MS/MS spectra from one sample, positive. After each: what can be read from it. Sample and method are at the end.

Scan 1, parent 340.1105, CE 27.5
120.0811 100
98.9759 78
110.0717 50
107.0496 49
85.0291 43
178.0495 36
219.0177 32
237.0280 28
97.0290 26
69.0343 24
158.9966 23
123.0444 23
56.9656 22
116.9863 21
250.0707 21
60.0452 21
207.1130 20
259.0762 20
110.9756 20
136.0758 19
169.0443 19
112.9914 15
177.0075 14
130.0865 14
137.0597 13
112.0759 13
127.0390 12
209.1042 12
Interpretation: Small ions: 136.0758 C8H10NO+, 130.0865 C6H12NO2+, 127.0390 C6H7O3+, 123.0444 C7H7O2+, 120.0811 C8H10N+, 112.0759 C6H10NO+, 110.0717 C5H8N3+, 107.0496 C7H7O+, 97.0290 C5H5O2+, 85.0291 C4H5O2+. Commonly read as 136.0758 (tyrosine immonium), 120.0811 (phenylalanine immonium), 110.0717 (histidine immonium), though other structures fit. No formula scored well. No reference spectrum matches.

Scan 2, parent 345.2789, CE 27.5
345.2791 100 precursor
69.0708 51 C5H9+
95.0862 48 C7H11+
119.0859 47 C9H11+
93.0704 45 C7H9+
105.0704 44 C8H9+
81.0706 42 C6H9+
67.0551 36 C5H7+
133.1014 34 C10H13+
91.0548 33 C7H7+
107.0860 27 C8H11+
79.0549 27 C6H7+
147.1168 26 C11H15+
109.1017 21 C8H13+
121.1016 21 C9H13+
161.1329 20 C12H17+
55.0551 20 C4H7+
135.1170 19 C10H15+
277.2166 15 C18H29O2+
275.1999 14
145.1009 13 C11H13+
131.0855 13 C10H11+
175.1482 12 C13H19+
149.1327 9 C11H17+
159.1168 9 C12H15+
83.0863 8 C6H11+
117.0702 8 C9H9+
189.1641 8 C14H21+
Interpretation: A weak lead: FA 22:4;O methyl ester, C23H38O3, [M+H-H2O]+. Estimated probability 0.57.

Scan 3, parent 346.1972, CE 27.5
86.0971 100 C5H12N+
74.0609 11 C3H8NO+
203.1391 10 C9H19N2O3+
69.0707 8 C5H9+
239.1393 6 C12H19N2O3+
142.0864 5 C7H12NO2+
126.0553 4
Interpretation: C15H28N3O6+; most likely C15H27N3O6 as [M+H]+. No structure assigned. Estimated probability 0.71.

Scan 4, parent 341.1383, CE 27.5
137.0597 100 C8H9O2+
175.0755 64 C11H11O2+
57.0708 53 C4H9+
71.0863 31 C5H11+
95.0862 25 C7H11+
81.0706 22 C6H9+
187.0753 21 C12H11O2+
341.1376 21 precursor
69.0707 18 C5H9+
91.0548 16 C7H7+
129.0702 16 C10H9+
57.0344 15 C3H5O+
85.1020 15 C6H13+
67.0550 14 C5H7+
83.0860 14 C6H11+
109.1017 12 C8H13+
55.0551 12 C4H7+
119.0859 12 C9H11+
167.0705 11 C9H11O3+
105.0705 11 C8H9+
309.1127 11 C19H17O4+
281.1168 10
122.0365 10 C7H6O2+•
147.0807 10 C10H11O+
79.0550 10 C6H7+
117.0702 9 C9H9+
159.0803 9 C11H11O+
177.0912 8 C11H13O2+
Interpretation: C20H21O5+; most likely C20H20O5 as [M+H]+. No structure assigned. Estimated probability 0.76.

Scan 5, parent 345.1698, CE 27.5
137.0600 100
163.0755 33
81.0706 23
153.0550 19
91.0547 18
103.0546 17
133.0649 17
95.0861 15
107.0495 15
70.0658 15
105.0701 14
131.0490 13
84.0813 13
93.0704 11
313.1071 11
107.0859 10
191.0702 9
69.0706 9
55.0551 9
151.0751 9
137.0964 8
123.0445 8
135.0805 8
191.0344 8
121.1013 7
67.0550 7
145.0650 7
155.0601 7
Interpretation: Small ions: 153.0550 C8H9O3+, 137.0964 C9H13O+, 135.0805 C9H11O+, 133.0649 C9H9O+, 123.0445 C7H7O2+, 121.1013 C9H13+, 107.0859 C8H11+, 107.0495 C7H7O+, 105.0701 C8H9+, 103.0546 C8H7+, 95.0861 C7H11+, 93.0704 C7H9+, 91.0547 C7H7+, 84.0813 C5H10N+, 81.0706 C6H9+, 70.0658 C4H8N+, 69.0706 C5H9+. Commonly read as 91.0547 (benzyl or tropylium), though other structures fit. No formula scored well. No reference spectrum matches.

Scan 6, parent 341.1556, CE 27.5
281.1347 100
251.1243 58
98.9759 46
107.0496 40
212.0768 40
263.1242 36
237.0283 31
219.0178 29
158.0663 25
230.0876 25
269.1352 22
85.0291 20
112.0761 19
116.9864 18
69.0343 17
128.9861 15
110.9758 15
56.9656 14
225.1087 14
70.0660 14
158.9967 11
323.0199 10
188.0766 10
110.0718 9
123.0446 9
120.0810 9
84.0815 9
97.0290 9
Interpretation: Neutral losses: C2H4O2 to 281.1347. Small ions: 123.0446 C7H7O2+, 120.0810 C8H10N+, 112.0761 C6H10NO+, 110.0718 C5H8N3+, 107.0496 C7H7O+, 97.0290 C5H5O2+, 85.0291 C4H5O2+, 84.0815 C5H10N+. No formula scored well. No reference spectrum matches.

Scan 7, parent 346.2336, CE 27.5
187.1442 100 C9H19N2O2+
86.0971 62 C5H12N+
215.1393 24 C10H19N2O3+
74.0608 23 C3H8NO+
101.0714 22 C4H9N2O+
142.1227 13 C8H16NO+
56.0504 8 C3H6N+
69.0707 7 C5H9+
70.0659 5 C4H8N+
84.0451 5 C4H6NO+
107.0494 5 C7H7O+
137.0597 4 C8H9O2+
143.1175 4 C7H15N2O+
72.0816 4
58.0661 3
138.0631 3
Interpretation: [M+H]+ of C16H31N3O5; a weak lead is Thr-Leu-Ile, CCC(C)C(NC(=O)C(CC(C)C)NC(=O)C(N)C(C)O)C(=O)O or something close to it. Likely class: Polypeptides. Estimated probability 0.52.
Possible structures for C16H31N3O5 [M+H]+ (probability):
0.13 Thr-Ile-Ile, CCC(C)C(NC(=O)C(NC(=O)C(N)C(C)O)C(C)CC)C(=O)O
0.07 Thr-Ile-Leu, CCC(C)C(NC(=O)C(N)C(C)O)C(=O)NC(CC(C)C)C(=O)O
0.05 Thr-Leu-Ile, CCC(C)C(NC(=O)C(CC(C)C)NC(=O)C(N)C(C)O)C(=O)O
0.75 not listed

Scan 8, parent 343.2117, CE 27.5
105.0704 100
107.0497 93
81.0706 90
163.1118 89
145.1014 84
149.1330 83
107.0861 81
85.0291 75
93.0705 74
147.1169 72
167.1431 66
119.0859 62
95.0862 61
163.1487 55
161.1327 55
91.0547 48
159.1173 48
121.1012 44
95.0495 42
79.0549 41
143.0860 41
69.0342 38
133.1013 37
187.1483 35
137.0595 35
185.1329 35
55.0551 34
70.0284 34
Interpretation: Neutral losses: C6H12O6 to 163.1487. Small ions: 167.1431 C11H19O+, 163.1487 C12H19+, 163.1118 C11H15O+, 161.1327 C12H17+, 149.1330 C11H17+, 147.1169 C11H15+, 143.0860 C11H11+, 133.1013 C10H13+, 121.1012 C9H13+, 119.0859 C9H11+, 107.0861 C8H11+, 107.0497 C7H7O+, 105.0704 C8H9+, 95.0862 C7H11+, 95.0495 C6H7O+, 93.0705 C7H9+, 91.0547 C7H7+, 85.0291 C4H5O2+, 81.0706 C6H9+, 79.0549 C6H7+, 69.0342 C4H5O+. Commonly read as 91.0547 (benzyl or tropylium), though other structures fit. No formula scored well. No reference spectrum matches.

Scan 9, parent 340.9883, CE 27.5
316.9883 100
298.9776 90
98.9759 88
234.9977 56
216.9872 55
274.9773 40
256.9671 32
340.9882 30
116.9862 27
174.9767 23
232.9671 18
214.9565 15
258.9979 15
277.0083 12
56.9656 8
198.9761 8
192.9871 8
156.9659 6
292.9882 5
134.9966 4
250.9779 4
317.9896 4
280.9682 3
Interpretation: Reads as inorganic or metal-containing ion. Estimated probability 0.80.

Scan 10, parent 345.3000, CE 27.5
57.0708 100 C4H9+
95.0861 81 C7H11+
327.2898 77 C20H39O3+
71.0864 73 C5H11+
81.0706 45 C6H9+
85.1018 43 C6H13+
67.0551 39 C5H7+
83.0863 32 C6H11+
109.1016 31 C8H13+
97.1015 22 C7H13+
253.2526 19 C17H33O+
69.0706 18 C5H9+
55.0551 17 C4H7+
123.1170 16 C9H15+
57.0343 10 C3H5O+
79.0549 10 C6H7+
93.0704 9 C7H9+
119.0857 9 C9H11+
107.0860 9 C8H11+
111.1172 8 C8H15+
105.0701 7 C8H9+
271.2643 7 C17H35O2+
137.1323 6 C10H17+
91.0550 6 C7H7+
145.1014 5 C11H13+
147.1161 5
159.1170 5 C12H15+
149.1331 5 C11H17+
Interpretation: Likely the lipid MG 17:0 (C20H40O4, [M+H]+). Estimated probability 0.77.

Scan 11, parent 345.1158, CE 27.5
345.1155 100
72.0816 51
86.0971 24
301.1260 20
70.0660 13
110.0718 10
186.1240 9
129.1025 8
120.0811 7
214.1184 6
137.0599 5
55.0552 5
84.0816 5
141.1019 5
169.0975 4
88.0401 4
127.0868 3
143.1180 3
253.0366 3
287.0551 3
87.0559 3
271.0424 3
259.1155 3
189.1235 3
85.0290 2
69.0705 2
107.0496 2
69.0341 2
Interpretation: Neutral losses: CO2 to 301.1260. Small ions: 169.0975 C8H13N2O2+, 143.1180 C7H15N2O+, 129.1025 C6H13N2O+, 127.0868 C6H11N2O+, 120.0811 C8H10N+, 110.0718 C5H8N3+, 88.0401 C3H6NO2+, 87.0559 C3H7N2O+, 86.0971 C5H12N+, 84.0816 C5H10N+. Commonly read as 110.0718 (histidine immonium), 86.0971 (leucine or isoleucine immonium), though other structures fit. No formula scored well. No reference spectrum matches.

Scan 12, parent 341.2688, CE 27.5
137.0599 100 C8H9O2+
81.0707 43 C6H9+
197.1288 39
95.0862 31 C7H11+
175.0758 27
109.1016 27 C8H13+
105.0703 24 C8H9+
187.0757 23
93.0706 21 C7H9+
67.0552 20 C5H7+
123.1172 19 C9H15+
121.1012 18 C9H13+
69.0707 18 C5H9+
129.0702 15 C10H9+
219.0812 14
91.0550 13 C7H7+
161.0600 12
107.0859 12 C8H11+
119.0860 12 C9H11+
281.1172 12
79.0549 11 C6H7+
70.0631 11
55.0550 11 C4H7+
147.1169 11 C11H15+
109.0653 10 C7H9O+
309.1115 10
71.0500 10 C4H7O+
122.0364 10
Interpretation: C20H37O4+; most likely C20H36O4 as [M+H]+. No structure assigned. Estimated probability 0.78.

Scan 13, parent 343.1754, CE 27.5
163.1119 100 C11H15O+
85.0291 46 C4H5O2+
181.1225 26 C11H17O2+
95.0497 22 C6H7O+
69.0343 18 C4H5O+
125.0599 18 C7H9O2+
145.1014 17 C11H13+
97.0289 15 C5H5O2+
145.0497 12 C6H9O4+
121.1014 11 C9H13+
107.0861 10 C8H11+
127.0393 9 C6H7O3+
93.0706 9 C7H9+
105.0705 8 C8H9+
81.0707 8 C6H9+
83.0498 8 C5H7O+
135.1172 7 C10H15+
81.0342 7 C5H5O+
57.0343 5 C3H5O+
97.0655 5 C6H9O+
61.0293 5 C2H5O2+
99.0447 5 C5H7O2+
119.0862 5 C9H11+
121.0650 5 C8H9O+
79.0548 4 C6H7+
109.0289 4 C6H5O2+
165.1277 4
109.0650 4
Interpretation: C17H27O7+; most likely C17H26O7 as [M+H]+. No structure assigned. Estimated probability 0.75.
Possible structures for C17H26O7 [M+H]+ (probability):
0.13 Jasmolone glucoside, CCC=CCC1=C(C)C(OC2OC(CO)C(O)C(O)C2O)CC1=O
0.87 not listed

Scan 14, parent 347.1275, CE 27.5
107.0496 100 C7H7O+
347.1278 23 precursor
241.0854 11
221.0598 9 C15H9O2+
253.0859 8 C16H13O3+
315.1013 5
238.0625 5
210.0677 5
209.0601 4 C14H9O2+
137.0600 4
297.0908 3
Interpretation: C22H19O4+; most likely C22H18O4 as [M+H]+. No structure assigned. Estimated probability 0.76.
Possible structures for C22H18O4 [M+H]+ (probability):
0.13 COc1cc(O)c(Cc2ccc(O)cc2)c2ccc3cc(O)ccc3c12
0.87 not listed

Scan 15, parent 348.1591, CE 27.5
116.0710 100 C5H10NO2+
160.0793 49 C7H14NOS+
70.0660 47 C4H8N+
112.0761 33 C6H10NO+
205.1008 23 C8H17N2O2S+
233.0960 19 C9H17N2O3S+
56.0504 15 C3H6N+
61.0115 14 C2H5S+
104.0533 14 C4H10NS+
86.0971 11 C5H12N+
74.0609 7 C3H8NO+
84.0451 5 C4H6NO+
217.1182 5 C9H17N2O4+
136.0620 5
227.1027 4
60.0452 4
330.1489 4
70.0095 3
Interpretation: [M+H]+ of C14H25N3O5S; a weak lead is Met-Thr-Pro, CSCCC(N)C(=O)NC(C(=O)N1CCCC1C(=O)O)C(C)O or something close to it. Estimated probability 0.54.
Possible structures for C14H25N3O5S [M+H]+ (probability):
0.54 Met-Thr-Pro, CSCCC(N)C(=O)NC(C(=O)N1CCCC1C(=O)O)C(C)O
0.46 not listed

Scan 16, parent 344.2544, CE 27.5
86.0971 100 C5H12N+
72.0816 51 C4H10N+
185.1649 50 C10H21N2O+
213.1599 19 C11H21N2O2+
69.0707 6 C5H9+
55.0550 4
245.1867 4
Interpretation: [M+H]+ of C17H33N3O4; a weak lead is Val-Leu-Ile, CCC(C)C(NC(=O)C(CC(C)C)NC(=O)C(N)C(C)C)C(=O)O or something close to it. Estimated probability 0.52.
Possible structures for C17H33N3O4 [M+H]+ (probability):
0.06 Val-Ile-Ile, CCC(C)C(NC(=O)C(NC(=O)C(N)C(C)C)C(C)CC)C(=O)O
0.04 Val-Ile-Leu, CCC(C)C(NC(=O)C(N)C(C)C)C(=O)NC(CC(C)C)C(=O)O
0.03 Val-Leu-Ile, CCC(C)C(NC(=O)C(CC(C)C)NC(=O)C(N)C(C)C)C(=O)O
0.87 not listed

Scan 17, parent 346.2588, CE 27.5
173.1174 100 C9H17O3+
67.0551 95 C5H7+
109.1015 95 C8H13+
81.0705 64 C6H9+
155.1067 55 C9H15O2+
275.2014 53 C18H27O2+
79.0547 39 C6H7+
55.0550 36 C4H7+
105.0703 36 C8H9+
107.0493 32 C7H7O+
93.0703 30 C7H9+
95.0860 29 C7H11+
91.0547 27 C7H7+
107.0859 26 C8H11+
189.1126 23 C9H17O4+
71.0910 22
97.1017 21 C7H13+
119.0858 20 C9H11+
83.0862 19 C6H11+
195.1382 19
133.1014 14 C10H13+
95.0496 13 C6H7O+
159.1163 13 C12H15+
102.9914 12
149.0962 11 C10H13O+
111.0805 10 C7H11O+
Interpretation: C18H36NO5+; most likely C18H32O5 as [M+NH4]+. No structure assigned. Estimated probability 0.83.

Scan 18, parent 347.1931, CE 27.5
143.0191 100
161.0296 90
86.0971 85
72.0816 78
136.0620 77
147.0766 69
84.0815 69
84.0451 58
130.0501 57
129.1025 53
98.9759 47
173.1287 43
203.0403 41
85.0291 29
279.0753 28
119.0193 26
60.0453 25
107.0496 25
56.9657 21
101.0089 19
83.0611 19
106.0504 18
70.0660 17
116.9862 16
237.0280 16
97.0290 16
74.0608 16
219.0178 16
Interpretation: Small ions: 173.1287 C8H17N2O2+, 147.0766 C5H11N2O3+, 136.0620 C5H6N5+, 130.0501 C5H8NO3+, 129.1025 C6H13N2O+, 107.0496 C7H7O+, 106.0504 C3H8NO3+, 97.0290 C5H5O2+, 86.0971 C5H12N+, 85.0291 C4H5O2+, 84.0815 C5H10N+, 84.0451 C4H6NO+, 83.0611 C4H7N2+, 74.0608 C3H8NO+. Commonly read as 136.0620 (protonated adenine), 86.0971 (leucine or isoleucine immonium), 84.0815 (lysine or pipecolate immonium), though other structures fit. No formula scored well. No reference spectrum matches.

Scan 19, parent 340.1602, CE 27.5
178.0500 100 C9H8NO3+
160.0758 26 C10H10NO+
85.0291 20 C4H5O2+
127.0390 19 C6H7O3+
97.0290 16 C5H5O2+
178.0857 16
145.0499 13 C6H9O4+
69.0344 11 C4H5O+
132.0444 11
81.0343 9 C5H5O+
202.0863 8
132.0808 8
99.0444 6 C5H7O2+
136.0758 6
231.0497 5
87.0083 5 C3H3O3+
105.0186 5 C3H5O4+
144.0807 5
322.1283 4
70.0657 4
220.0972 4 C12H14NO3+
86.0970 4
118.0655 4
109.0287 3
Interpretation: Tentative composition C13H26NO9+. Estimated probability 0.63.

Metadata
Organism listed for the study: Bletilla striata
Acquired on: Q Exactive
Project: Reference metabolome of Bletilla striata, several tissues, redundant spectra removed
